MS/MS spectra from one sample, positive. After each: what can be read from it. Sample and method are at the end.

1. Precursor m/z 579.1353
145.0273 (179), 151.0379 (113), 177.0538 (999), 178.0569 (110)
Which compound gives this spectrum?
Tentative composition C26H27O15+. Confidence 0.79. RT = 210 s.
Peak formulas, by exact mass: 177.0538: C10H9O3+; 151.0379: C8H7O3+; 145.0273: C9H5O2+

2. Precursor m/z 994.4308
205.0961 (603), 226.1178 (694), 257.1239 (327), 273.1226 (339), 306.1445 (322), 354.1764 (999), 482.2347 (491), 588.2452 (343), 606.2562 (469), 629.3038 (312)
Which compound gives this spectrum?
Not annotated. RT = 235 s

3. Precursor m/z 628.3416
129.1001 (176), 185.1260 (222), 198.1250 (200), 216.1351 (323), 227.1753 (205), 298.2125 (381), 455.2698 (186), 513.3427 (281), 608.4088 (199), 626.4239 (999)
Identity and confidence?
No annotation. RT = 251 s

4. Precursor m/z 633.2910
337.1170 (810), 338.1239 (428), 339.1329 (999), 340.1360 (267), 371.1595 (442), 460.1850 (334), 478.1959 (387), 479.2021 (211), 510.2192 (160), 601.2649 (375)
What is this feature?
Tentatively C=CC1=C(C)C(Cc2[nH]c(C3c4[nH]c(CC5NC(=O)C(C)=C5CCO)c(C)c4C(=O)C3C(=O)OC)c(CCC(=O)O)c2C)NC1=O (C34H40N4O8, [M+H]+). Likely class: Tetrapyrroles and derivatives. Confidence 0.66. RT = 258 s.
Peak formulas, by exact mass: 601.2649: C33H37N4O7+ (CH4O lost); 510.2192: C27H32N3O7+; 479.2021: C28H31O7+; 339.1329: C19H19N2O4+; 338.1239: C19H18N2O4+•; 337.1170: C19H17N2O4+
Chance of each structure for C34H40N4O8 [M+H]+: 0.66 C=CC1=C(C)C(Cc2[nH]c(C3c4[nH]c(CC5NC(=O)C(C)=C5CCO)c(C)c4C(=O)C3C(=O)OC)c(CCC(=O)O)c2C)NC1=O; 0.34 other

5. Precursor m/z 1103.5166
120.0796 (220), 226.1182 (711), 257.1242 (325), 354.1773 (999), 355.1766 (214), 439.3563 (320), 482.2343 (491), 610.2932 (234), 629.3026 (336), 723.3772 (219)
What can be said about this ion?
Low-mass fragments fit 120.0796 C8H10N+. Possible markers: 120.0796 (phenylalanine immonium). RT = 235 s

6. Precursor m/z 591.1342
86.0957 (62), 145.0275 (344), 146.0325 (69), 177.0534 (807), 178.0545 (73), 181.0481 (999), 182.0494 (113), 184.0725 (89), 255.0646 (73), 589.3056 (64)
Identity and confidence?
Tentative composition C27H27O15+. Another ion of the same compound would help confirm this. Confidence 0.71. RT = 224 s.
Peak formulas, by exact mass: 255.0646: C15H11O4+; 181.0481: C9H9O4+; 177.0534: C10H9O3+; 145.0275: C9H5O2+

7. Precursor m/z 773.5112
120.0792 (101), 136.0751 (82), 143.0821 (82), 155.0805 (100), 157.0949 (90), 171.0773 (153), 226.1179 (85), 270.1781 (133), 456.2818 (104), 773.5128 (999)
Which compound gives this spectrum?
No confident match or formula. RT = 248 s

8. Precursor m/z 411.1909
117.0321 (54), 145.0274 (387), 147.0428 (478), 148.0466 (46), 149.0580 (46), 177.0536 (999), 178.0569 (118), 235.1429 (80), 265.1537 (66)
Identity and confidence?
[M+H]+ of C23H26N2O5, probably COc1cc(C=CC(=O)NCCCCNC(=O)C=Cc2ccc(O)cc2)ccc1O. Confidence 0.72. RT = 237 s.
Peak formulas, by exact mass: 265.1537: C14H21N2O3+; 235.1429: C13H19N2O2+ from *NCCCCNC(=O)C=Cc1ccc(O)cc1; 177.0536: C10H9O3+ feruloyl acylium; 149.0580: C9H9O2+; 147.0428: C9H7O2+ coumaroyl acylium; 145.0274: C9H5O2+; 117.0321: C8H5O+
Chance of each structure for C23H26N2O5 [M+H]+: 0.72 COc1cc(C=CC(=O)NCCCCNC(=O)C=Cc2ccc(O)cc2)ccc1O; 0.04 Coumaroyl feruloylputrescine, COc1cc(C=CC(=O)N(CCCCN)C(=O)C=Cc2ccc(O)cc2)ccc1O; 0.24 other

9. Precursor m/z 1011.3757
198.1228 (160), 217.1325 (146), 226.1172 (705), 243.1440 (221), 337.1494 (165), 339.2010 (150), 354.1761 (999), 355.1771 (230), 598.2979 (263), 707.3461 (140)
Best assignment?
No confident match or formula. RT = 261 s

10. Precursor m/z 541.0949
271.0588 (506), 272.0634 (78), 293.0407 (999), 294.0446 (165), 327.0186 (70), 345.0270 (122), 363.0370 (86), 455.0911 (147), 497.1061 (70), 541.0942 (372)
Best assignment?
Likely Malonylgenistin, O=C(O)CC(=O)OCC1OC(Oc2cc(O)c3c(=O)c(-c4ccc(O)cc4)coc3c2)C(O)C(O)C1O or a close isomer (C24H22O13, [M+Na]+). Confidence 0.75. RT = 222 s.
Peak formulas, by exact mass: 541.0942: C24H22NaO13+ (precursor); 455.0911: C21H20NaO10+ (C3H2O3 lost); 327.0186: C9H11O13+; 293.0407: C15H10NaO5+; 271.0588: C15H11O5+
Chance of each structure for C24H22O13 [M+Na]+: 0.23 Malonylgenistin, O=C(O)CC(=O)OCC1OC(Oc2cc(O)c3c(=O)c(-c4ccc(O)cc4)coc3c2)C(O)C(O)C1O; 0.16 O=C(O)CC(=O)OCC1OC(Oc2cc(O)c3c(=O)cc(-c4ccc(O)cc4)oc3c2)C(O)C(O)C1O; 0.61 other

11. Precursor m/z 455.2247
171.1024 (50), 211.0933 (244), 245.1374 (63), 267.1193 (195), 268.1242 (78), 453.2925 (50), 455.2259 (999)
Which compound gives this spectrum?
Tentative composition C21H36NaO9+. RT = 288 s.
Peak formulas, by exact mass: 455.2259: C21H36NaO9+ (precursor); 267.1193: C12H20NaO5+; 245.1374: C12H21O5+; 211.0933: C9H16NaO4+

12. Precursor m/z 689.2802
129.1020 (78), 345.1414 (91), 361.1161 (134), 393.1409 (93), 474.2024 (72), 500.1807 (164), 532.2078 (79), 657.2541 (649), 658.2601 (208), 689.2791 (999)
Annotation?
The ion is C34H42N4NaO10+. Another ion of the same compound would help confirm this. RT = 213 s

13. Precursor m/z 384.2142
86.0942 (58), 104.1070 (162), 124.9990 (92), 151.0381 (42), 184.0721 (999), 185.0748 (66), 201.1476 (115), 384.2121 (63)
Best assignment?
Tentatively the lipid LPC 8:0 (C16H34NO7P, [M+H]+). Confidence 0.60. RT = 237 s.
Peak formulas, by exact mass: 384.2121: C16H35NO7P+ (precursor); 201.1476: C11H21O3+; 184.0721: C5H15NO4P+; 151.0381: C8H7O3+; 124.9990: C2H6O4P+; 104.1070: C5H14NO+

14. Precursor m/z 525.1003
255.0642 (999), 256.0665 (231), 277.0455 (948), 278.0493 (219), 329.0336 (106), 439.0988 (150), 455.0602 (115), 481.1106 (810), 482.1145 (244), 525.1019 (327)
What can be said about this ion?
Likely Malonyldaidzin, O=C(O)CC(=O)OCC1OC(Oc2ccc3c(=O)c(-c4ccc(O)cc4)coc3c2)C(O)C(O)C1O or a close isomer (C24H22O12, [M+Na]+). Confidence 0.81. RT = 205 s.
Peak formulas, by exact mass: 525.1019: C24H22NaO12+ (precursor); 481.1106: C23H22NaO10+ (CO2 lost); 455.0602: C22H15O11+ (C2H7NaO lost); 277.0455: C15H10NaO4+; 255.0642: C15H11O4+
Chance of each structure for C24H22O12 [M+Na]+: 0.42 Malonyldaidzin, O=C(O)CC(=O)OCC1OC(Oc2ccc3c(=O)c(-c4ccc(O)cc4)coc3c2)C(O)C(O)C1O; 0.07 O=C(O)CC(=O)OCC1OC(Oc2cc(O)c3c(=O)c(-c4ccccc4)coc3c2)C(O)C(O)C1O; 0.51 other

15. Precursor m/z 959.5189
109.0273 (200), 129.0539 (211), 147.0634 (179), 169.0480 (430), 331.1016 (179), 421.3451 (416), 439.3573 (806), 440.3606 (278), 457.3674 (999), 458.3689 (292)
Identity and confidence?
C48H79O19+; most likely C48H78O19 as [M+H]+. No structure assigned. Confidence 0.91. RT = 293 s.
Peak formulas, by exact mass: 457.3674: C30H49O3+; 439.3573: C30H47O2+; 421.3451: C30H45O+; 331.1016: C14H19O9+; 169.0480: C8H9O4+; 147.0634: C6H11O4+; 129.0539: C6H9O3+; 109.0273: C6H5O2+
Chance of each structure for C48H78O19 [M+H]+: 0.15 CC1OC(OC2C(OC3C(OC4CCC5(C)C(CCC6(C)C5CC=C5C7CC(C)(CO)CC(O)C7(C)CCC56C)C4(C)CO)OC(C(=O)O)C(O)C3O)OC(CO)C(O)C2O)C(O)C(O)C1O; 0.08 soyasaponin A3, CC1OC(OC2C(OC3C(OC4CCC5(C)C(CCC6(C)C5CC=C5C7CC(C)(C)C(O)C(O)C7(C)CCC56C)C4(C)CO)OC(C(=O)O)C(O)C3O)OC(CO)C(O)C2O)C(O)C(O)C1O; 0.77 other

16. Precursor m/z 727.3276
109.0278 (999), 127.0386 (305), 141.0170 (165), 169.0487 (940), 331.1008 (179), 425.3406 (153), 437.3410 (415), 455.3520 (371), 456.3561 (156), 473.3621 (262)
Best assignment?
Low-mass fragments fit 127.0386 C6H7O3+. RT = 273 s

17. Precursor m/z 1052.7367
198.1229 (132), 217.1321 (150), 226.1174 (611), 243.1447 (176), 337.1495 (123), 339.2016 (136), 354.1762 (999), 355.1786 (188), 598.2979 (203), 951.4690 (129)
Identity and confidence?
No annotation. RT = 261 s

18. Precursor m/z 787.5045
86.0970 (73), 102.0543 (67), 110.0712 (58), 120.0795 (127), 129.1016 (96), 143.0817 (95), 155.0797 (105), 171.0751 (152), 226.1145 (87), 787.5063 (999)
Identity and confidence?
Low-mass fragments fit 171.0751 C7H11N2O3+, 120.0795 C8H10N+, 102.0543 C4H8NO2+, 86.0970 C5H12N+. Possible markers: 120.0795 (phenylalanine immonium), 86.0970 (leucine or isoleucine immonium). RT = 251 s

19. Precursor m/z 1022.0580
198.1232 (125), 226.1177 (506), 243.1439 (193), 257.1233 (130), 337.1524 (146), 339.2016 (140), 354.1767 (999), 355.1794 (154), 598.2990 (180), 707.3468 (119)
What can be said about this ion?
No confident match or formula. RT = 258 s

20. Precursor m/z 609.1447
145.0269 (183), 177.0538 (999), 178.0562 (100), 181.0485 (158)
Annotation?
Tentative composition C27H29O16+. Confidence 0.73. RT = 224 s.
Peak formulas, by exact mass: 181.0485: C9H9O4+; 177.0538: C10H9O3+; 145.0269: C9H5O2+

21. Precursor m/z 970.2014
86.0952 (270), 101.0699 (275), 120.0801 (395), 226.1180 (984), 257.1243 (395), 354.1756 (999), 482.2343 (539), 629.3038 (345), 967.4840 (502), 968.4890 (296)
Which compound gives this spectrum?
Low-mass fragments fit 120.0801 C8H10N+, 101.0699 C4H9N2O+, 86.0952 C5H12N+. Possible markers: 120.0801 (phenylalanine immonium), 86.0952 (leucine or isoleucine immonium). RT = 244 s

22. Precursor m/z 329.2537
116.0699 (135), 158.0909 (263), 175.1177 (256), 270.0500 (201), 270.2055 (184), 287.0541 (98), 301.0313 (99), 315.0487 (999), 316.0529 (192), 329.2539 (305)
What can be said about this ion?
C16H33N4O3+; most likely C16H32N4O3 as [M+H]+. No structure assigned. Some main peaks are unassigned, so the spectrum may be mixed. RT = 268 s

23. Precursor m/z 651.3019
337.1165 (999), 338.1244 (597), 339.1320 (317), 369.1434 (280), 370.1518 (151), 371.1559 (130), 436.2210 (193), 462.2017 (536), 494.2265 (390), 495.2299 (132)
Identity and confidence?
Tentative composition C34H43N4O9+. Confidence 0.54. RT = 244 s.
Peak formulas, by exact mass: 436.2210: C25H30N3O4+; 370.1518: C23H20N3O2+; 369.1434: C20H21N2O5+; 339.1320: C19H19N2O4+; 338.1244: C19H18N2O4+•; 337.1165: C19H17N2O4+

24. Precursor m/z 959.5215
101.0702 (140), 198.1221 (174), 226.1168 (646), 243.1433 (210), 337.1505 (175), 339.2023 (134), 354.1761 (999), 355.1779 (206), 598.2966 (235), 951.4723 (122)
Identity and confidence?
The ion is C48H79O19+. A better scan would help confirm this. Some main peaks are unassigned, so the spectrum may be mixed. RT = 259 s

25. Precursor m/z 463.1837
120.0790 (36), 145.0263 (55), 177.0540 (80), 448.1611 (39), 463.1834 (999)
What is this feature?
Tentatively Diferuloyl putrescine, COc1cc(C=CC(=O)NCCCCNC(=O)C=Cc2ccc(O)c(OC)c2)ccc1O (C24H28N2O6, [M+Na]+). A better scan would help confirm this. Confidence 0.66. RT = 242 s.
Peak formulas, by exact mass: 463.1834: C24H28N2NaO6+ (precursor); 177.0540: C10H9O3+; 120.0790: C8H10N+
Chance of each structure for C24H28N2O6 [M+Na]+: 0.66 Diferuloyl putrescine, COc1cc(C=CC(=O)NCCCCNC(=O)C=Cc2ccc(O)c(OC)c2)ccc1O; 0.06 COc1ccc(C=CC(=O)NCCCCNC(=O)C=Cc2ccc(OC)c(O)c2)cc1O; 0.28 other

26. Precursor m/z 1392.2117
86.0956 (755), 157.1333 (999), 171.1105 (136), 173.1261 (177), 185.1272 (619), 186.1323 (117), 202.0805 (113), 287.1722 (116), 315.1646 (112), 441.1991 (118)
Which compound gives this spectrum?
Low-mass fragments fit 157.1333 C8H17N2O+, 86.0956 C5H12N+. RT = 241 s

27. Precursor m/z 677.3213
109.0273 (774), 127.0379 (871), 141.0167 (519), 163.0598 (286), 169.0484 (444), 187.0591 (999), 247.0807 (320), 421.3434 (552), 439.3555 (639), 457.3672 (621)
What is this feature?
No annotation. RT = 255 s

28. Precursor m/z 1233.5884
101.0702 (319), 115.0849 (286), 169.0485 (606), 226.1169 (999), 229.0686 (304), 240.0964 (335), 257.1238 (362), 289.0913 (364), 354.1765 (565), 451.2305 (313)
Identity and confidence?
Low-mass fragments fit 115.0849 C5H11N2O+, 101.0702 C4H9N2O+. RT = 285 s

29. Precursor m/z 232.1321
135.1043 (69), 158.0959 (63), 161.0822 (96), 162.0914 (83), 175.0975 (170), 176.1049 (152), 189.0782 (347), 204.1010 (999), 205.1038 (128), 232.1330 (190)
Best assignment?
C14H18NO2+; most likely C14H17NO2 as [M+H]+. No structure assigned. Confidence 0.71. RT = 282 s.
Peak formulas, by exact mass: 232.1330: C14H18NO2+ (precursor); 204.1010: C12H14NO2+ (C2H4 lost); 189.0782: C11H11NO2+•; 176.1049: C11H14NO+ (C3H4O lost); 175.0975: C11H13NO+•; 162.0914: C10H12NO+ (C4H6O lost); 158.0959: C11H12N+ (C3H6O2 lost)
Chance of each structure for C14H17NO2 [M+H]+: 0.17 6-ethoxy-2,2,4-trimethylquinolin-8-one, CCOC1=CC(=O)C2=NC(C)(C)C=C(C)C2=C1; 0.83 other

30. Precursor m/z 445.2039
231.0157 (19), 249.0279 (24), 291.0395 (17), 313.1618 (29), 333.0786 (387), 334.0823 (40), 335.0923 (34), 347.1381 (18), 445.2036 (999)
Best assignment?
[M+Na]+ of C19H34O10; a weak lead is 1-Octen-3-yl primeveroside, C=CC(CCCCC)OC1OC(COC2OCC(O)C(O)C2O)C(O)C(O)C1O or something close to it. Likely class: Fatty Acyls. Confidence 0.62. RT = 226 s.
Peak formulas, by exact mass: 445.2036: C19H34NaO10+ (precursor); 335.0923: C11H20NaO10+; 333.0786: C11H18NaO10+
Chance of each structure for C19H34O10 [M+Na]+: 0.33 1-Octen-3-yl primeveroside, C=CC(CCCCC)OC1OC(COC2OCC(O)C(O)C2O)C(O)C(O)C1O; 0.67 other

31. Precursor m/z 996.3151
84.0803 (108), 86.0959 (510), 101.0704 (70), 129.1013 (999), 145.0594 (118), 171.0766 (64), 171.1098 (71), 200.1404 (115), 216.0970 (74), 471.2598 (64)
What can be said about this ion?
Low-mass fragments fit 145.0594 C5H9N2O3+, 101.0704 C4H9N2O+, 86.0959 C5H12N+, 84.0803 C5H10N+. Possible markers: 86.0959 (leucine or isoleucine immonium). RT = 210 s

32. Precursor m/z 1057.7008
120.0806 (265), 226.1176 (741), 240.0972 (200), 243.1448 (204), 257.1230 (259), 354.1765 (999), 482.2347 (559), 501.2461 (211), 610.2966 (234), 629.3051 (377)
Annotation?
Low-mass fragments fit 120.0806 C8H10N+. Possible markers: 120.0806 (phenylalanine immonium). RT = 235 s

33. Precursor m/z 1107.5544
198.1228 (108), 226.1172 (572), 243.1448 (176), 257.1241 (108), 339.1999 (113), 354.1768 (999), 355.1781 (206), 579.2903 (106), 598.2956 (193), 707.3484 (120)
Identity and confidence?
The ion is C53H87O24+. A better scan would help confirm this. Some main peaks are unassigned, so the spectrum may be mixed. RT = 256 s

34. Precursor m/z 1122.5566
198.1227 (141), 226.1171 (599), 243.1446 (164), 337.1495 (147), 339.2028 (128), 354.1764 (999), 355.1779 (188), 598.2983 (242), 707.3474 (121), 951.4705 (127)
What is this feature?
Unknown. RT = 260 s

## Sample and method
Sample origin: Mus musculus
MS platform: maXis
Study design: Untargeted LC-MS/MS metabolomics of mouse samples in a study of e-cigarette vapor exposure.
This injection: extract: methanol; method: C18 reversed-phase UHPLC, positive mode, maXis Impact
Project: SEED - - E-cig
MassIVE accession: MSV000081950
